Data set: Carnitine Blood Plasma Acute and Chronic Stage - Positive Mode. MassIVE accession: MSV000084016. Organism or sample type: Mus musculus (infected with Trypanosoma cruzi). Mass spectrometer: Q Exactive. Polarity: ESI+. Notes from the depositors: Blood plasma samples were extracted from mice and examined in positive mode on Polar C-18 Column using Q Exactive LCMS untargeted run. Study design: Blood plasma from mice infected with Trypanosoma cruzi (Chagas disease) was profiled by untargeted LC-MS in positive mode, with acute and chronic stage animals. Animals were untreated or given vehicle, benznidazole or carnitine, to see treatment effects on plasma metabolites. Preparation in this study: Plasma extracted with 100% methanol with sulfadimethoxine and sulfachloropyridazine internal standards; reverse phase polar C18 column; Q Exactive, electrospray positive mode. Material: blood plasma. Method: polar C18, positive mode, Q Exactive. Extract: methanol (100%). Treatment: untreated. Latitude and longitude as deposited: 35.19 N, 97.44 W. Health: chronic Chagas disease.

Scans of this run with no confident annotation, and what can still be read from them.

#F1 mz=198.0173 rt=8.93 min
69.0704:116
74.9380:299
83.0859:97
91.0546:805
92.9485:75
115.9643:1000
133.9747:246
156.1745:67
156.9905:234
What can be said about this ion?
No confident match or formula.

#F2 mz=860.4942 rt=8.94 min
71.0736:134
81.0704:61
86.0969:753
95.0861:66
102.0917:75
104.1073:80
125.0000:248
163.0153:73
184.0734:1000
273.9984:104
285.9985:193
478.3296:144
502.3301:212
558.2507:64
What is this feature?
Fragments with one fitting formula: 104.1073 C5H14NO+, 102.0917 C5H12NO+, 95.0861 C7H11+, 86.0969 C5H12N+, 81.0704 C6H9+.

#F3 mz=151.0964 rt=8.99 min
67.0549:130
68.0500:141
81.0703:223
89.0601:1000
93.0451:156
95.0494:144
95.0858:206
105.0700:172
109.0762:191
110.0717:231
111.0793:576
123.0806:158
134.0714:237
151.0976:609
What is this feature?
Mass differences fit NH3 to 134.0714. Fragments with one fitting formula: 134.0714 C7H8N3+, 110.0717 C5H8N3+, 109.0762 C6H9N2+, 93.0451 C5H5N2+, 89.0601 C4H9O2+. Possible markers: 110.0717 (histidine immonium), 89.0601 (polyethylene glycol unit).

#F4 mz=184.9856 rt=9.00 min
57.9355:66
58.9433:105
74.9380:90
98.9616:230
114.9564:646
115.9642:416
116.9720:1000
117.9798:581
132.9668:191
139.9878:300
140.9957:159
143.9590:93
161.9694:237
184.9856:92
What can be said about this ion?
Reads as inorganic or metal-containing ion. (p = 0.80)

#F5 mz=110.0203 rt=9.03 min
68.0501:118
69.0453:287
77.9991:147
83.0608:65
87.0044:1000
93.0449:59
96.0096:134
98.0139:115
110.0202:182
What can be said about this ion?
No confident match or formula.

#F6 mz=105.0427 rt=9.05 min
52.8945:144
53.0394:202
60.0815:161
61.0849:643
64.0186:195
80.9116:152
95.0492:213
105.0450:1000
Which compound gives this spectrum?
Tentative composition C6H5N2+.

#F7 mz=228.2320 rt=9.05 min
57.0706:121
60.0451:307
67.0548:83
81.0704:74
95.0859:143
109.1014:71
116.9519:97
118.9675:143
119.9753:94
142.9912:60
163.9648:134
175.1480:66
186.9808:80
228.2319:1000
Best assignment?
Fragments: 95.0859 C7H11+, 60.0451 C2H6NO+, 57.0706 C4H9+. Ion C14H30NO+, likely [M+H]+ of C14H29NO; structure open. (p = 0.86).
Possible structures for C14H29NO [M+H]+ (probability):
Tetradecanamide, CCCCCCCCCCCCCC(N)=O, p=15%
N-dodecylacetamide, CCCCCCCCCCCCNC(C)=O, p=7%
not listed, p=78%

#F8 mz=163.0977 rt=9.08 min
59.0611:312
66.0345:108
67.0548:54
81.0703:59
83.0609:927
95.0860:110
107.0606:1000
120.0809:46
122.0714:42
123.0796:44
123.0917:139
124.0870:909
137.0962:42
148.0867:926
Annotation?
Main product ions: 124.0870 C6H10N3+, 123.0917 C7H11N2+, 107.0606 C6H7N2+, 83.0609 C4H7N2+, 66.0345 C4H4N+, 59.0611 C2H7N2+. Ion C8H11N4+, likely [M+H]+ of C8H10N4; structure open. (p = 0.75)

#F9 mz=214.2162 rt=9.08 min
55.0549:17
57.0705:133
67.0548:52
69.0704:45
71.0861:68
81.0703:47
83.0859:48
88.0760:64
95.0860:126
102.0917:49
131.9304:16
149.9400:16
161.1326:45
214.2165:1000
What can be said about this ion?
Fragment formulas: 95.0860 C7H11+, 88.0760 C4H10NO+, 71.0861 C5H11+, 57.0705 C4H9+. Ion C13H28NO+, likely [M+H]+ of C13H27NO; structure open. (p = 0.89).
Possible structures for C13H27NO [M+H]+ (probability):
N,N-dimethylundecanamide, CCCCCCCCCCC(=O)N(C)C, p=9%
N-methyldodecanamide, CCCCCCCCCCCC(=O)NC, p=5%
Tridecanamide, CCCCCCCCCCCCC(N)=O, p=4%
N-ethylundecanamide, CCCCCCCCCCC(=O)NCC, p=3%
not listed, p=79%

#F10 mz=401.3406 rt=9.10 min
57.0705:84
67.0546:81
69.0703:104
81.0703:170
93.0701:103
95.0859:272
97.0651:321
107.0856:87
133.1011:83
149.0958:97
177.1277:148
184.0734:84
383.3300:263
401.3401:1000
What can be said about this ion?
Mass differences fit H2O to 383.3300. [M+H]+ of C27H44O2; probably 7-alpha-hydroxy-4-cholesten-3-one, CC(C)CCCC(C)C1CCC2C3C(O)CC4=CC(=O)CCC4(C)C3CCC12C or a near isomer. Likely class: Steroids and steroid derivatives. (p = 0.72).
Possible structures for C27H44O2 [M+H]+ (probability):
7-alpha-hydroxy-4-cholesten-3-one, CC(C)CCCC(C)C1CCC2C3C(O)CC4=CC(=O)CCC4(C)C3CCC12C, p=37%
CC(C)CCCC(C)C1CCC2C3CC(O)C4=CC(=O)CCC4(C)C3CCC12C, p=9%
alfacalcidol, C=C1C(=CC=C2CCCC3(C)C2CCC3C(C)CCCC(C)C)CC(O)CC1O, p=6%
CC(C)CCCC(C)C1CCC2C3CCC4=CC(=O)CC(O)C4(C)C3CCC12C, p=5%
C=C1CC(O)C(O)CC1=CC=C1CCCC2(C)C1CCC2C(C)CCCC(C)C, p=4%
not listed, p=39%

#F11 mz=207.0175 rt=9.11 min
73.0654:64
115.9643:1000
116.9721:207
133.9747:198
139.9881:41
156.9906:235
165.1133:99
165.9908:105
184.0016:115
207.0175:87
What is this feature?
Reads as inorganic or metal-containing ion. (p = 0.80)

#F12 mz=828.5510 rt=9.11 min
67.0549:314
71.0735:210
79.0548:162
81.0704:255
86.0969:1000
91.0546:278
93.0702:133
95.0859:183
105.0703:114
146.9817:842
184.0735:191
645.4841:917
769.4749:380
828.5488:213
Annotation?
Peaks explained: 146.9817 C2H5NaO4P+, 91.0546 C7H7+, 86.0969 C5H12N+, 67.0549 C5H7+. Ion C46H80NNaO8P+, likely [M+Na]+ of C46H80NO8P; structure open. Likely class: Glycerophospholipids. (p = 0.83)

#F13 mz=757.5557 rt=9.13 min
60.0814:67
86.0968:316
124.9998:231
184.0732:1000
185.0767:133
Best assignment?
[M+H]+ of PC 34:3, C42H78NO8P. What was isolated is the M+1 isotope of that ion. (p = 0.92)

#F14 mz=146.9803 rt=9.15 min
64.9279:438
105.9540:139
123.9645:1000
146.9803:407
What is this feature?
Reads as inorganic or metal-containing ion. (p = 0.80)

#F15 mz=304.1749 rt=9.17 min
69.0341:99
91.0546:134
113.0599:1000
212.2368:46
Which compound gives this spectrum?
Likely C=C(C)C(=O)OCCOCCOCCOC(=O)C(=C)C (C14H22O6, [M+NH4]+). Likely class: Carboxylic acids and derivatives. (p = 0.75).
Possible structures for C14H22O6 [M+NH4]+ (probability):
C=C(C)C(=O)OCCOCCOCCOC(=O)C(=C)C, p=75%
not listed, p=25%

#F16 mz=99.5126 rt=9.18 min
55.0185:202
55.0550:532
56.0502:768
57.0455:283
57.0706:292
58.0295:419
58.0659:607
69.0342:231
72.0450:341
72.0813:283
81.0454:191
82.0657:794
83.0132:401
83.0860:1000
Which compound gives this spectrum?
No confident match or formula.

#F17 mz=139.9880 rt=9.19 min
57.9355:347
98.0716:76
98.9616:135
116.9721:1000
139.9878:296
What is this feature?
Probably not a sample metabolite as such: nickel adduct ion, NiC4H6N2+. (p = 0.60)

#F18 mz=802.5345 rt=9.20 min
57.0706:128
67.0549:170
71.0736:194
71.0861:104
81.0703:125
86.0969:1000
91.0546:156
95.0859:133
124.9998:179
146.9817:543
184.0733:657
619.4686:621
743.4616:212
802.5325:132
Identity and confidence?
Mass differences fit C3H9N to 743.4616. Assigned ions: 743.4616 C41H69NaO8P+, 146.9817 C2H5NaO4P+, 86.0969 C5H12N+. Ion formula C44H78NNaO8P+; adduct and structure open. (p = 0.97)

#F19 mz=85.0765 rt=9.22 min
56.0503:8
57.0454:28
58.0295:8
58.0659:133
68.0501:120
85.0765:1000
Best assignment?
Mass differences fit NH3 to 68.0501, HCN to 58.0659, C2H4 to 57.0454. Assigned ions: 68.0501 C4H6N+, 58.0659 C3H8N+, 57.0454 C2H5N2+, 56.0503 C3H6N+. Ion C4H9N2+, likely [M+H]+ of C4H8N2; structure open. (p = 0.70).
Possible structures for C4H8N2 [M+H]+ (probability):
4-aminobutanenitrile, N#CCCCN, p=11%
2-methylpropane-1,3-diimine, CC(C=N)C=N, p=4%
not listed, p=85%

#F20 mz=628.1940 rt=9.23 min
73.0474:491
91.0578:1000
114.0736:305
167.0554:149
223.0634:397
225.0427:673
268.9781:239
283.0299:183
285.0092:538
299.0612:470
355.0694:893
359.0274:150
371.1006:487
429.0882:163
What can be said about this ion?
Reads as siloxane background ion. (p = 0.95)

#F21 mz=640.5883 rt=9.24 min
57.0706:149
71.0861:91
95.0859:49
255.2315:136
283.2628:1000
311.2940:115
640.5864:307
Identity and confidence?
Main product ions: 311.2940 C20H39O2+, 283.2628 C18H35O2+, 255.2315 C16H31O2+, 57.0706 C4H9+. Tentative composition C39H78NO5+.

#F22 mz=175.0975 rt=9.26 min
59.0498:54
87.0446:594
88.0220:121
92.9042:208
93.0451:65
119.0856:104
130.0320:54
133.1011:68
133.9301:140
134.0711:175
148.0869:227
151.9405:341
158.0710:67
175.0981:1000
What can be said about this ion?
Mass differences fit NH3 to 158.0710, HCN to 148.0869. Ion formula C9H11N4+; adduct and structure open. A better scan would help confirm this.

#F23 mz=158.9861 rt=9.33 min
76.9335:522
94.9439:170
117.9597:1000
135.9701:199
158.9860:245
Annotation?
Reads as inorganic or metal-containing ion. (p = 0.80)

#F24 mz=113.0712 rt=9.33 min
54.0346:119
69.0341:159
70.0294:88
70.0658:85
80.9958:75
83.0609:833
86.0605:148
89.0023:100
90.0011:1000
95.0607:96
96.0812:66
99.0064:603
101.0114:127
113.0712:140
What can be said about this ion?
Mass differences fit HCN to 86.0605, CH2O to 83.0609. Fragment formulas: 86.0605 C4H8NO+, 83.0609 C4H7N2+, 69.0341 C4H5O+. Tentative composition C5H9N2O+.

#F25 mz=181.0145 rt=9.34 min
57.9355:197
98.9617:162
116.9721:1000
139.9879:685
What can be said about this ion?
Reads as inorganic or metal-containing ion. (p = 0.80)

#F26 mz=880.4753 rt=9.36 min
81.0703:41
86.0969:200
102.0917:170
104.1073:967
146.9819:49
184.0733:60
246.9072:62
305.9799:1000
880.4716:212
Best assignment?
Fragments with one fitting formula: 104.1073 C5H14NO+, 102.0917 C5H12NO+, 86.0969 C5H12N+. Possible markers: 104.1073 (choline).

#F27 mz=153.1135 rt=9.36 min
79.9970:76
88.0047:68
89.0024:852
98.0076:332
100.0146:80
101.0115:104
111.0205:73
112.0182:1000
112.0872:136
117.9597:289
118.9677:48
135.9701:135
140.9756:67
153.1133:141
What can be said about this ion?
Tentative composition C7H13N4+. Much of the strong signal is not assigned to this ion.

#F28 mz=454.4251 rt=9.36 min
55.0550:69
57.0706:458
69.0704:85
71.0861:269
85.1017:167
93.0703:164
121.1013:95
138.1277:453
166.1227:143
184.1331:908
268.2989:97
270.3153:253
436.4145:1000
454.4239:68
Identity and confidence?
Mass differences fit H2O to 436.4145. Fragments: 436.4145 C28H54NO2+, 270.3153 C18H40N+, 184.1331 C10H18NO2+, 138.1277 C9H16N+, 71.0861 C5H11+, 57.0706 C4H9+. [M+H]+ of C28H55NO3; probably 10-(octadecylamino)-10-oxodecanoic acid, CCCCCCCCCCCCCCCCCCNC(=O)CCCCCCCCC(=O)O or a near isomer. Likely class: Fatty Acyls. (p = 0.74).
Possible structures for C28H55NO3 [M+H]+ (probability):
10-(octadecylamino)-10-oxodecanoic acid, CCCCCCCCCCCCCCCCCCNC(=O)CCCCCCCCC(=O)O, p=74%
not listed, p=26%

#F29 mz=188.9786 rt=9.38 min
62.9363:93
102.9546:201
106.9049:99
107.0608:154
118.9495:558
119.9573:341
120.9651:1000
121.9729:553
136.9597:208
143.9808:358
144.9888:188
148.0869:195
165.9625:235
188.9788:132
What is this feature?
Reads as inorganic or metal-containing ion. (p = 0.80)
